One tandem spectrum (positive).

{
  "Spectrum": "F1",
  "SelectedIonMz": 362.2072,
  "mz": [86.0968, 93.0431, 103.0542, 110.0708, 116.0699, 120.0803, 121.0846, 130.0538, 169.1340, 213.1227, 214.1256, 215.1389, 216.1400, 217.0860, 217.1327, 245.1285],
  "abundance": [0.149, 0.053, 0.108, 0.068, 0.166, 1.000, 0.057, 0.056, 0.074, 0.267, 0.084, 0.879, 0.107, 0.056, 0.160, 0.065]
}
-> [M+H]+ of C19H27N3O4; a weak lead is Phe-Pro-Val, CC(C)C(NC(=O)C1CCCN1C(=O)C(N)Cc1ccccc1)C(=O)O or something close to it. This scan alone may not settle the call. Eluted at 3.9 min.
Possible structures for C19H27N3O4 [M+H]+ (probability): Phe-Pro-Val, CC(C)C(NC(=O)C1CCCN1C(=O)C(N)Cc1ccccc1)C(=O)O: 56% | not listed: 44%
Assigned peaks: 86.0968: C5H12N+ | 103.0542: C8H7+ | 110.0708: C5H8N3+ | 116.0699: C5H10NO2+ | 120.0803: C8H10N+ | 169.1340: C9H17N2O+ (loss of C10H11NO3) | 213.1227: C10H17N2O3+ (loss of C9H11NO) | 215.1389: C10H19N2O3+ (loss of C9H9NO) | 217.0860: C13H13O3+ (loss of C6H15N3O) | 217.1327: C13H17N2O+ (loss of C6H11NO3) | 245.1285: C14H17N2O2+ (loss of C5H11NO2)

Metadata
Organism or sample type: Kyphosus
MS platform: maXis
Material: gut digesta
Extract: 50% MeOH/H2O
Method: polar C18, ESI positive, DDA, maXis HD
Gut section: midgut 1
Title: Fishgut Samples from Kona June 2019
Keywords: fish, gut, GI tract, pyloric caecum, stomach
Accession: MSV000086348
